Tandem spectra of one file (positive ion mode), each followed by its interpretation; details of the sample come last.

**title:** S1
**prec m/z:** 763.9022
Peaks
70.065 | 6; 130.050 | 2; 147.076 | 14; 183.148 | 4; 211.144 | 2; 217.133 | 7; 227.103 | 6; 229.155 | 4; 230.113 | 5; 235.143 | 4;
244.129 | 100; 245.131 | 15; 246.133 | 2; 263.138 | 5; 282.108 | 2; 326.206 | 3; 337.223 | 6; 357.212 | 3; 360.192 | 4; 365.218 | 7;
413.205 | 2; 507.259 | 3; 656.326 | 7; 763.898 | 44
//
Small ions: 147.076 C5H11N2O3+, 70.065 C4H8N+. Observed at 383 s.

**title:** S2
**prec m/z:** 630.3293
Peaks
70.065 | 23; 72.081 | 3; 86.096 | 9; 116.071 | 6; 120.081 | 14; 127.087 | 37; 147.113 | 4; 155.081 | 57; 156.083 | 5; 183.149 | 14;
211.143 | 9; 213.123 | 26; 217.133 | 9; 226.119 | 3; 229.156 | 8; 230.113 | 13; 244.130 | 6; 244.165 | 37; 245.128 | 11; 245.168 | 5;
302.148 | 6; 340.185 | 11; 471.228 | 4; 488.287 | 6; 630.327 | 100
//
Small ions: 155.081 C7H11N2O2+, 127.087 C6H11N2O+, 116.071 C5H10NO2+, 86.096 C5H12N+, 72.081 C4H10N+, 70.065 C4H8N+. Possible markers: 86.096 (leucine or isoleucine immonium), 70.065 (proline immonium). Observed at 382 s.

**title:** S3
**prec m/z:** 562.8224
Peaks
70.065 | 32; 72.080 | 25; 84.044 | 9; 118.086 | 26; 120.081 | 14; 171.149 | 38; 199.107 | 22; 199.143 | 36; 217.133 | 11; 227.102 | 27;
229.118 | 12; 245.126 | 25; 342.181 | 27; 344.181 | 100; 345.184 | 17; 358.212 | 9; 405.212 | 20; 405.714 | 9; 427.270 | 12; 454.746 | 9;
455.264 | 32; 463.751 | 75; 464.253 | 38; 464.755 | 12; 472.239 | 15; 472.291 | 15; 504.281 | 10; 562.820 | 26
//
Small ions: 171.149 C9H19N2O+, 118.086 C5H12NO2+, 84.044 C4H6NO+, 72.080 C4H10N+, 70.065 C4H8N+. Possible markers: 70.065 (proline immonium). Observed at 382 s.

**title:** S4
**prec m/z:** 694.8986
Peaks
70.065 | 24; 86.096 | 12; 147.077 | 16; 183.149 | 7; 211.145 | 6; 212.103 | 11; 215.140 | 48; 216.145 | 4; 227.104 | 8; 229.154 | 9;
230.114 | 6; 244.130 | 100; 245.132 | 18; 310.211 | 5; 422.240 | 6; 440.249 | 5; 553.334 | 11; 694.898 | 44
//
Small ions: 86.096 C5H12N+, 70.065 C4H8N+. Possible markers: 70.065 (proline immonium). Observed at 380 s.

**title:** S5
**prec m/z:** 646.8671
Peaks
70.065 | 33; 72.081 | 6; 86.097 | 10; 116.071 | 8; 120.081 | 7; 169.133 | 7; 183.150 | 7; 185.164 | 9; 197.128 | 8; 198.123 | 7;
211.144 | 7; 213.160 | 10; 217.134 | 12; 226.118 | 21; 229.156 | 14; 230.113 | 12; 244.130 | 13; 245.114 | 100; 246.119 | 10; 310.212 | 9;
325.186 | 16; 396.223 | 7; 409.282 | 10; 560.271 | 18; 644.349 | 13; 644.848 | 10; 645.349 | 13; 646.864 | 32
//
Small ions: 169.133 C9H17N2O+, 116.071 C5H10NO2+, 86.097 C5H12N+, 72.081 C4H10N+, 70.065 C4H8N+. Possible markers: 70.065 (proline immonium). Observed at 380 s.

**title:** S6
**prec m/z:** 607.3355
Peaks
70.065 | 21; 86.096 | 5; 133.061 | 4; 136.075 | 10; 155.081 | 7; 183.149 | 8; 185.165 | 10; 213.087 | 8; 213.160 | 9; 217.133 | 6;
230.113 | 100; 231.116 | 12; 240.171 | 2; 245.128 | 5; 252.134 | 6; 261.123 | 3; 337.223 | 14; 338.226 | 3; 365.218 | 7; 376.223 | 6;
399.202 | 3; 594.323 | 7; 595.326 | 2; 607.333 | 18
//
Small ions: 155.081 C7H11N2O2+, 136.075 C8H10NO+, 70.065 C4H8N+. Possible markers: 70.065 (proline immonium). Observed at 384 s.

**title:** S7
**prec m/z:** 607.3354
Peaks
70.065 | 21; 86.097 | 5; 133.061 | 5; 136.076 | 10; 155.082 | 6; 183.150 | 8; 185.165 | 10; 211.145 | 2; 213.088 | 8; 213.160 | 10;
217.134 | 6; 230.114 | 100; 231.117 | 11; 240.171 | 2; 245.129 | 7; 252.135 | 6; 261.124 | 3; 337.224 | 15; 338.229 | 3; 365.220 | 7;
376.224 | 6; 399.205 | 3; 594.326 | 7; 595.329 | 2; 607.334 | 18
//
Small ions: 155.082 C7H11N2O2+, 136.076 C8H10NO+, 70.065 C4H8N+. Possible markers: 70.065 (proline immonium). Observed at 387 s.

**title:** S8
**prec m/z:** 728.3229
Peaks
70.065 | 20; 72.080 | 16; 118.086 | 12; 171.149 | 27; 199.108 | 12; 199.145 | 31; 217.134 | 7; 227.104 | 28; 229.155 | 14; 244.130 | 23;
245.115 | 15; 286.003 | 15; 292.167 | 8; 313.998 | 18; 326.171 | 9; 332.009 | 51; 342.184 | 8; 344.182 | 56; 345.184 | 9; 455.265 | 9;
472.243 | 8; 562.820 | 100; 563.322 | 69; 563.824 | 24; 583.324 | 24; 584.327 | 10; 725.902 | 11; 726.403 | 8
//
Small ions: 171.149 C9H19N2O+, 118.086 C5H12NO2+, 72.080 C4H10N+, 70.065 C4H8N+. Possible markers: 70.065 (proline immonium). Observed at 378 s.

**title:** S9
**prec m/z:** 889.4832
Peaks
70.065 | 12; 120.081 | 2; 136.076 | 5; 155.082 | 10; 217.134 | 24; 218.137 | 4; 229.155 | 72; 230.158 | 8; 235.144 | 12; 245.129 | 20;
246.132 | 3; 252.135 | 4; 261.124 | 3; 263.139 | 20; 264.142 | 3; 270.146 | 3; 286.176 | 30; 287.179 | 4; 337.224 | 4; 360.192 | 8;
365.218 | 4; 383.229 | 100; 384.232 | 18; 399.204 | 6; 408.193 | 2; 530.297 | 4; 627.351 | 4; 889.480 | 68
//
[M+H]+ of C46H64N8O10; a weak lead is CCC(C)C(NC(=O)C1CCCN1C(=O)CNC(=O)C1CCCN1C(=O)C(Cc1ccccc1)NC(=O)C1CCCN1C(=O)C(Cc1ccc(O)cc1)NC(=O)C(N)C(C)C)C(=O)O or something close to it. Likely class: Carboxylic acids and derivatives. Observed at 381 s.
Candidates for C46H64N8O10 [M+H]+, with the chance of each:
- CCC(C)C(NC(=O)C1CCCN1C(=O)CNC(=O)C1CCCN1C(=O)C(Cc1ccccc1)NC(=O)C1CCCN1C(=O)C(Cc1ccc(O)cc1)NC(=O)C(N)C(C)C)C(=O)O, p=0.38
- not listed, p=0.62
Peak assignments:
- 889.480: precursor
- 399.204: C22H23N8+
- 337.224: C17H29N4O3+
- 263.139: C14H19N2O3+
- 252.135: C12H18N3O3+
- 245.129: C14H17N2O2+
- 235.144: C13H19N2O2+
- 229.155: C11H21N2O3+
- 217.134: C13H17N2O+
- 155.082: C7H11N2O2+
- 136.076: C8H10NO+
- 70.065: C4H8N+

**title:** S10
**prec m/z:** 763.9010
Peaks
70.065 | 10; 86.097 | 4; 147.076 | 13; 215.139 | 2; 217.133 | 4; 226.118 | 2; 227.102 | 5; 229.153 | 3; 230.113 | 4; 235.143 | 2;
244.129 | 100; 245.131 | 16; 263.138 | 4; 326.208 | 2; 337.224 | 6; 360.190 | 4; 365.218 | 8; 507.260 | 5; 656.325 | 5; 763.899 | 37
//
Small ions: 147.076 C5H11N2O3+, 70.065 C4H8N+. Observed at 385 s.

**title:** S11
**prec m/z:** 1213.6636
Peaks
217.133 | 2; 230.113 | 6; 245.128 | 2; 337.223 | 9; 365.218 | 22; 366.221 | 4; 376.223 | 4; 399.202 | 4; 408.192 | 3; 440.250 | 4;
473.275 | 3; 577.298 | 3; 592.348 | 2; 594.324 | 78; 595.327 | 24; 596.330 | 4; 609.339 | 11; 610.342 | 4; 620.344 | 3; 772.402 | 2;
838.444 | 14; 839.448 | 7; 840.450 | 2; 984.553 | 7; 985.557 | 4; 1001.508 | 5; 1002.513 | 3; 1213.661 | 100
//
Tentative composition C61H89N12O14+. Observed at 385 s.

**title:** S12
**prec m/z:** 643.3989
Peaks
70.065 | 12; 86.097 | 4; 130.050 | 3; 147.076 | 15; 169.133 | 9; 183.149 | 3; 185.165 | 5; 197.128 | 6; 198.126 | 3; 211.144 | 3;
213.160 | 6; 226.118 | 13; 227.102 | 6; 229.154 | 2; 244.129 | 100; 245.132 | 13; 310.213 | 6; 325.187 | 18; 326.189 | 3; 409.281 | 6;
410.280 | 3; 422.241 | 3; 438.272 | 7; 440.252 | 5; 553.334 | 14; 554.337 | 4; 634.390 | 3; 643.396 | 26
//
Small ions: 169.133 C9H17N2O+, 147.076 C5H11N2O3+, 70.065 C4H8N+. Observed at 384 s.

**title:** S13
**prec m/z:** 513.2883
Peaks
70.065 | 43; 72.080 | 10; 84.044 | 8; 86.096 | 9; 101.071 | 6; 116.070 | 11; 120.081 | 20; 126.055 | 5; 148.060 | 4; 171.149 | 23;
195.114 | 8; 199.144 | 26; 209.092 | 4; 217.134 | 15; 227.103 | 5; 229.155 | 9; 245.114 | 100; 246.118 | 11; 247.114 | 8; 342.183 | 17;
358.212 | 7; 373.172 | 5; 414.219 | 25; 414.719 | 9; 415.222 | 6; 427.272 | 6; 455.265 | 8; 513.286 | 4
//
Small ions: 171.149 C9H19N2O+, 116.070 C5H10NO2+, 101.071 C4H9N2O+, 86.096 C5H12N+, 84.044 C4H6NO+, 72.080 C4H10N+, 70.065 C4H8N+. Possible markers: 70.065 (proline immonium). Observed at 388 s.

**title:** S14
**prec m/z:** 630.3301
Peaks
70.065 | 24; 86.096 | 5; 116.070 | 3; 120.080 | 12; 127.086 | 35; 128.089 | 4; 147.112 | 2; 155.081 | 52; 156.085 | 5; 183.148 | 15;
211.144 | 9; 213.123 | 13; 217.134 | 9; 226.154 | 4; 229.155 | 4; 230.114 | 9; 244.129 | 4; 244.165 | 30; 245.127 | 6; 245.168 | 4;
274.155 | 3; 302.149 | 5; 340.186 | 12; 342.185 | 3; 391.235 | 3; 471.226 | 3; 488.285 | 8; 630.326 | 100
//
Small ions: 155.081 C7H11N2O2+, 127.086 C6H11N2O+, 116.070 C5H10NO2+, 86.096 C5H12N+, 70.065 C4H8N+. Possible markers: 70.065 (proline immonium). Observed at 383 s.

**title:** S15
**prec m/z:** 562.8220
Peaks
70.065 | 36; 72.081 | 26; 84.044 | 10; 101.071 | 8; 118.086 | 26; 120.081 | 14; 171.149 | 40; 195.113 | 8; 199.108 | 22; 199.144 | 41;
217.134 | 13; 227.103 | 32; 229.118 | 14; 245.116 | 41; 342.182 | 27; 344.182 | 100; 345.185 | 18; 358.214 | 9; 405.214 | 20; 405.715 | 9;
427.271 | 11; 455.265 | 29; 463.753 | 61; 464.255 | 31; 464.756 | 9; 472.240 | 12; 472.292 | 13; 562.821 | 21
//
Small ions: 171.149 C9H19N2O+, 118.086 C5H12NO2+, 101.071 C4H9N2O+, 84.044 C4H6NO+, 72.081 C4H10N+, 70.065 C4H8N+. Possible markers: 70.065 (proline immonium). Observed at 386 s.

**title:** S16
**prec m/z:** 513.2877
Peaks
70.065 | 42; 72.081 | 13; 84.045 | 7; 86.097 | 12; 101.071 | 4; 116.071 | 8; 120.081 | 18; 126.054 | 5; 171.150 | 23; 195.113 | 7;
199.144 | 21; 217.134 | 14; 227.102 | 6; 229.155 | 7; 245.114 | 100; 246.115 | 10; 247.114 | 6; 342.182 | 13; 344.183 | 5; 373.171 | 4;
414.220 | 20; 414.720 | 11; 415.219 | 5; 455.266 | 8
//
Small ions: 116.071 C5H10NO2+, 86.097 C5H12N+, 84.045 C4H6NO+, 72.081 C4H10N+, 70.065 C4H8N+. Possible markers: 70.065 (proline immonium). Observed at 387 s.

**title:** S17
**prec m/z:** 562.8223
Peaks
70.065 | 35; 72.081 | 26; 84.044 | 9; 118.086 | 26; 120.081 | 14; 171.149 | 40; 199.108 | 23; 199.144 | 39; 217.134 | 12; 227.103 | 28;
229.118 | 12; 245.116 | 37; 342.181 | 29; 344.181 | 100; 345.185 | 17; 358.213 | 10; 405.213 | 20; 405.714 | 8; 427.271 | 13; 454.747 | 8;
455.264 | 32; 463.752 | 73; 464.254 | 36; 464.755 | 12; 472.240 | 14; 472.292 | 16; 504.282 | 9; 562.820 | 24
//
Small ions: 171.149 C9H19N2O+, 118.086 C5H12NO2+, 84.044 C4H6NO+, 72.081 C4H10N+, 70.065 C4H8N+. Possible markers: 70.065 (proline immonium). Observed at 384 s.

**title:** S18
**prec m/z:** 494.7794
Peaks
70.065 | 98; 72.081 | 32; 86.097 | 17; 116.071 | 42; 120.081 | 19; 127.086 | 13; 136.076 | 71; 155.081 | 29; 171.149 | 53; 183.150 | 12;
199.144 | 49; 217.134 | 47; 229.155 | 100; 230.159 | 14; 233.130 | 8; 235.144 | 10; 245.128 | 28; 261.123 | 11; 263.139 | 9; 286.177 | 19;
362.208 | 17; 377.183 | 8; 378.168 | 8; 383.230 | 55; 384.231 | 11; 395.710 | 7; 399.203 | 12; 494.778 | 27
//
Small ions: 171.149 C9H19N2O+, 155.081 C7H11N2O2+, 136.076 C8H10NO+, 127.086 C6H11N2O+, 116.071 C5H10NO2+, 86.097 C5H12N+, 72.081 C4H10N+, 70.065 C4H8N+. Possible markers: 136.076 (tyrosine immonium), 86.097 (leucine or isoleucine immonium), 70.065 (proline immonium). Observed at 389 s.

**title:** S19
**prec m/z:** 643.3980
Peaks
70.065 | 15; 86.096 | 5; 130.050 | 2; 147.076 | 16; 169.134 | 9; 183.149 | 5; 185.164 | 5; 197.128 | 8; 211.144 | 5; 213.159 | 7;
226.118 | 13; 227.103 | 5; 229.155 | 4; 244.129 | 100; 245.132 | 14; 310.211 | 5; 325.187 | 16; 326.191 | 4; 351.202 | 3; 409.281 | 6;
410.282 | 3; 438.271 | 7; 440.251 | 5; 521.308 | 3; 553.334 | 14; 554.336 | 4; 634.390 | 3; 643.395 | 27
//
Small ions: 169.134 C9H17N2O+, 147.076 C5H11N2O3+, 70.065 C4H8N+. Possible markers: 70.065 (proline immonium). Observed at 383 s.

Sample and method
Sample origin: Burkholderia
Mass spectrometer: impact
This injection: extract: solid-phase extraction; genotype: hmgA variant; medium: LB; strain: Burkholderia cenocepacia K56-2
Dataset: Burkholderia trimethoprim LB
Tags: Burkholderia, Trimethoprim
Accession: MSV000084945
